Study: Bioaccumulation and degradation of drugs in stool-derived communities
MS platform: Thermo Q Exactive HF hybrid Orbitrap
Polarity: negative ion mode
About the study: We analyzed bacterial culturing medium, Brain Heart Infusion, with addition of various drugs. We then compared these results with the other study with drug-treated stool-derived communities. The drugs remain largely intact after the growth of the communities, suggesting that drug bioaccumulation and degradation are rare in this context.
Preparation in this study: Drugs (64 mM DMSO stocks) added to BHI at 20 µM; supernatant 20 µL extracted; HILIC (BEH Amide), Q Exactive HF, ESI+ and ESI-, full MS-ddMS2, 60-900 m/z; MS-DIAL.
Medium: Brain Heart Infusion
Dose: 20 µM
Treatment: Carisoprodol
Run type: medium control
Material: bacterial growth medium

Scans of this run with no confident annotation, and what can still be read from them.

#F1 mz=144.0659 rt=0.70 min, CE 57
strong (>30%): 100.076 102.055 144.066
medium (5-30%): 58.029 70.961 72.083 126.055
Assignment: Neutral losses: H2O to 126.055, C2H2O to 102.055, CO2 to 100.076. Assigned ions: 126.055 C6H8NO2-, 102.055 C4H8NO2-, 100.076 C5H10NO-, 58.029 C2H4NO-. [M-H]- of C6H11NO3, probably 4-acetamidobutanoate, CC(=O)NCCCC(=O)O. (p = 0.88).
Ranked candidates for C6H11NO3 [M-H]-: 4-acetamidobutanoate, CC(=O)NCCCC(=O)O (88%); other (12%)

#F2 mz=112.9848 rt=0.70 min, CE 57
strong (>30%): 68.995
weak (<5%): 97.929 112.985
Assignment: Neutral losses: CO2 to 68.995. [M-H]- of C2HF3O2, probably Trifluoroacetic acid, O=C(O)C(F)(F)F. Class: Carboxylic acids and derivatives. (p = 0.82).
Ranked candidates for C2HF3O2 [M-H]-: Trifluoroacetic acid, O=C(O)C(F)(F)F (82%); other (18%)

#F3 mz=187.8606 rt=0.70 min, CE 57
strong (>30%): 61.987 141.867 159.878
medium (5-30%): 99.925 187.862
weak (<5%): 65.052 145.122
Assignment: Likely inorganic or metal-containing ion. (p = 0.80)

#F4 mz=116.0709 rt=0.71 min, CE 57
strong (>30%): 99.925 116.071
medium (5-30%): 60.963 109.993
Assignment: Best ion formula, uncertain: C5H10NO2-.

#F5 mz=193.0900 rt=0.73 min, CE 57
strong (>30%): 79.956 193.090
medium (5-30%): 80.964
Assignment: C8H17O3S-; most likely C8H18O3S as [M-H]-. No structure assigned. (p = 0.86).
Ranked candidates for C8H18O3S [M-H]-: octane-1-sulfonic acid, CCCCCCCCS(=O)(=O)O (30%); 5-methylheptane-1-sulfonic acid, CCC(C)CCCCS(=O)(=O)O (7%); 2-methylheptane-1-sulfonic acid, CCCCCC(C)CS(=O)(=O)O (6%); 6-methylheptane-1-sulfonic acid, CC(C)CCCCCS(=O)(=O)O (3%); other (54%)

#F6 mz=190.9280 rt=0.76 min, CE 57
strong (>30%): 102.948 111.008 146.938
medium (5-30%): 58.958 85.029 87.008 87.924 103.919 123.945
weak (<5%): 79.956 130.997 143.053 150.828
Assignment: Likely inorganic or metal-containing ion. (p = 0.80)

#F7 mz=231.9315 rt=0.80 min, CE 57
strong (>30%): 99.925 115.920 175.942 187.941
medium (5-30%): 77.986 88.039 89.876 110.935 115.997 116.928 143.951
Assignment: Likely inorganic or metal-containing ion. (p = 0.80)

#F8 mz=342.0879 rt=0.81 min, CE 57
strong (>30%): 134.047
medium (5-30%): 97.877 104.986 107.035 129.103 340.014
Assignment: Peaks explained: 134.047 C5H4N5-, 129.103 C6H13N2O-. [M+HCOO]- of C11H15N5O3S, probably 5'-methylthioadenosine, CSCC1OC(n2cnc3c(N)ncnc32)C(O)C1O. (p = 0.82).
Ranked candidates for C11H15N5O3S [M+HCOO]-: 5'-methylthioadenosine, CSCC1OC(n2cnc3c(N)ncnc32)C(O)C1O (82%); other (18%)
